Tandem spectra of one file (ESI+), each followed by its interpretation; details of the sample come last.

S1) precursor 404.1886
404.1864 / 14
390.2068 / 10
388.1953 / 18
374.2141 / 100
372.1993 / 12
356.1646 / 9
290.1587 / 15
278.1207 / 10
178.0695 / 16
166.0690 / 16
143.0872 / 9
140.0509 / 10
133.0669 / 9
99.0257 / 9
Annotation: Tentative composition C22H30NO4S+. A better scan would help confirm this. RT = 3.1 min

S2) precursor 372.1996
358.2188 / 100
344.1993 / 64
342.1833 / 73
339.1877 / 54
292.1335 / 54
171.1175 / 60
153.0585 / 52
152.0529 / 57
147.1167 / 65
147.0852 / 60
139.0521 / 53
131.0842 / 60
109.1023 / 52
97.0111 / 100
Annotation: Tentative composition C22H30NO2S+. This ion alone may not settle the call. RT = 3.5 min

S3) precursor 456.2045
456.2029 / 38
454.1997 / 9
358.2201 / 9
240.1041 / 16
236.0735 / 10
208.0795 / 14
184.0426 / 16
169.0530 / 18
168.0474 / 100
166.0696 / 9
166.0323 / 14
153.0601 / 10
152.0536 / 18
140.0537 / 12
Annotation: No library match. Candidate ion formulas, none certain: C22H34NO7S+ 0.63. The first would be C22H33NO7S as [M+H]+. Assuming C22H34NO7S+: fragment formulas: 358.2201 C18H32NO6+, 240.1041 C12H18NO2S+, 236.0735 C12H14NO2S+, 208.0795 C11H14NOS+, 184.0426 C8H10NO2S+, 168.0474 C8H10NOS+, 166.0323 C8H8NOS+, 152.0536 C8H10NS+, 140.0537 C7H10NS+. RT = 3.2 min

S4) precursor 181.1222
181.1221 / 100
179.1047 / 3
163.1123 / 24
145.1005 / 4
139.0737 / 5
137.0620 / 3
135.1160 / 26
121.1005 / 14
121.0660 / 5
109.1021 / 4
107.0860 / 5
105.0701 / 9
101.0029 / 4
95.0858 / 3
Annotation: [M+H]+ of C11H16O2, probably Dihydroactinidiolide, CC1(C)CCCC2(C)OC(=O)C=C12. Likely class: Benzofurans. RT = 3.2 min.
Fragment ions: m/z 95.0858 C7H11+ | m/z 105.0701 C8H9+ | m/z 107.0860 C8H11+ | m/z 109.1021 C8H13+ | m/z 121.1005 C9H13+ | m/z 135.1160 C10H15+ | m/z 145.1005 C11H13+ | m/z 163.1123 C11H15O+ | m/z 181.1221 C11H17O2+ (precursor)
Possible structures for C11H16O2 [M+H]+ (probability): Dihydroactinidiolide, CC1(C)CCCC2(C)OC(=O)C=C12 (0.81) | not listed (0.19)

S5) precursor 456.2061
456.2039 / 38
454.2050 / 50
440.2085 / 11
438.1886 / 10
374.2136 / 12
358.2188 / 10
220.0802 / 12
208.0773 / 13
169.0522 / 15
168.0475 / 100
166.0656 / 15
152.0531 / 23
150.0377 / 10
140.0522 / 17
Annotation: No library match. No confident formula. RT = 3.1 min

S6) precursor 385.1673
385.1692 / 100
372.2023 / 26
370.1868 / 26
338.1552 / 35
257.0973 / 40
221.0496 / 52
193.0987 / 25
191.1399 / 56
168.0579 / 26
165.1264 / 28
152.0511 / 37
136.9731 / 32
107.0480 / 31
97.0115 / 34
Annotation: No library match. No confident formula. RT = 3.1 min

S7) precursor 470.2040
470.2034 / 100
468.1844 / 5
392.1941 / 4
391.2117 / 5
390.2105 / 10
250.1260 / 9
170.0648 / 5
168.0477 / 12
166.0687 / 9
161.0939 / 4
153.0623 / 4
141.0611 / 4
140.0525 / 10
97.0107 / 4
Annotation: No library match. No confident formula. RT = 3.1 min

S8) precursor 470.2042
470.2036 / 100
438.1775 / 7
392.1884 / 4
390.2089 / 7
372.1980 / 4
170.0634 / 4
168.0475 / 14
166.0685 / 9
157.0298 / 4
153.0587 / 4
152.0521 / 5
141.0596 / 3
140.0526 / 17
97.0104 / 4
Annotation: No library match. No confident formula. Precursor loses CH4O to 438.1775. RT = 3.1 min

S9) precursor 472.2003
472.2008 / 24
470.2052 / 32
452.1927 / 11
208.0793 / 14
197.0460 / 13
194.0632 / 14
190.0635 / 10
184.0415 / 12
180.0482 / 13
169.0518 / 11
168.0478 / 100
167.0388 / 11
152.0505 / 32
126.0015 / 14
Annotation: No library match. No confident formula. Precursor loses HF to 452.1927. By mass alone: 152.0505 C11H6N+. RT = 3.5 min

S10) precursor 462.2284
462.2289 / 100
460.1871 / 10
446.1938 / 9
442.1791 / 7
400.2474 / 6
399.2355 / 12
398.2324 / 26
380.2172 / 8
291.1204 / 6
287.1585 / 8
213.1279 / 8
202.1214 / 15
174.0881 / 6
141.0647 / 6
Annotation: Tentative composition C23H37NNaO5S+. A better scan would help confirm this. RT = 3.3 min

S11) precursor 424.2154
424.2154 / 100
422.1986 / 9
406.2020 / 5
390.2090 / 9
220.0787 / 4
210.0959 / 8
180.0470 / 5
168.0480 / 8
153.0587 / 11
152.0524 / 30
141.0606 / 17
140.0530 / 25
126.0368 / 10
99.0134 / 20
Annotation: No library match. Candidate ion formulas, none certain: C22H34NO5S+ 0.79. The first would be C22H33NO5S as [M+H]+. Assuming C22H34NO5S+: main product ions: 406.2020 C22H32NO4S+, 220.0787 C12H14NOS+, 210.0959 C11H16NOS+, 180.0470 C9H10NOS+, 168.0480 C8H10NOS+, 152.0524 C8H10NS+, 140.0530 C7H10NS+, 126.0368 C6H8NS+. RT = 3.4 min

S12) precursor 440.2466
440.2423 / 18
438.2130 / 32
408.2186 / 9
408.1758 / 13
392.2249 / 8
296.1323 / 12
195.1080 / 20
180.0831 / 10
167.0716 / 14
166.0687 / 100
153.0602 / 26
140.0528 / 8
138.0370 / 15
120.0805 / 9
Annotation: Tentative composition C23H38NO5S+. RT = 3.3 min.
Fragment ions: m/z 120.0805 C8H10N+ | m/z 138.0370 C7H8NS+ | m/z 140.0528 C7H10NS+ | m/z 153.0602 C8H11NS+• | m/z 166.0687 C9H12NS+ | m/z 180.0831 C10H14NS+ | m/z 195.1080 C11H17NS+• | m/z 296.1323 C15H22NO3S+ | m/z 392.2249 C22H34NO3S+ | m/z 408.2186 C22H34NO4S+ | m/z 440.2423 C23H38NO5S+ (precursor)
Possible structures for C23H37NO5S [M+H]+ (probability): LTE4, CCCCCC=CCC=CC=CC=CC(SCC(N)C(=O)O)C(O)CCCC(=O)O (0.10) | not listed (0.90)

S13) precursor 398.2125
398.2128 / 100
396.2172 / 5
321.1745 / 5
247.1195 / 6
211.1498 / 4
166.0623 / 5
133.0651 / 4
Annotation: Tentative composition C22H33NNaO2S+. This ion alone may not settle the call. RT = 3.4 min.
Fragment ions: m/z 133.0651 C9H9O+ | m/z 166.0623 C10H9NNa+ | m/z 211.1498 C11H24NaS+ | m/z 398.2128 C22H33NNaO2S+ (precursor)

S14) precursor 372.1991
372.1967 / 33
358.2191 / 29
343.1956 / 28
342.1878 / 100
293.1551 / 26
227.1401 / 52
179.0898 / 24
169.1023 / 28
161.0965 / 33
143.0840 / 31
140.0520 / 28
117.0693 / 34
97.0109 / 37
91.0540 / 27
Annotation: Tentative composition C22H30NO2S+. This ion alone may not settle the call. RT = 3.5 min.
Fragment ions: m/z 91.0540 C7H7+ | m/z 97.0109 C5H5S+ | m/z 117.0693 C9H9+ | m/z 140.0520 C7H10NS+ | m/z 161.0965 C11H13O+ | m/z 179.0898 C11H15S+ | m/z 342.1878 C21H28NOS+ | m/z 343.1956 C21H29NOS+• | m/z 372.1967 C22H30NO2S+ (precursor)

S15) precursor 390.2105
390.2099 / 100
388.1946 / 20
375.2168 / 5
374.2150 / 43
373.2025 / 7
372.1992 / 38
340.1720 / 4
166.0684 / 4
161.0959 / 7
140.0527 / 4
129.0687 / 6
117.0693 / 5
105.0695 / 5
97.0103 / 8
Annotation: Tentative composition C22H32NO3S+. RT = 3.1 min

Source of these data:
Source: Cyanobacteria
Mass spectrometer: maXis
Project: Cyanobacteria Plate 32 33 34
Tags: cyanobacterial extracts
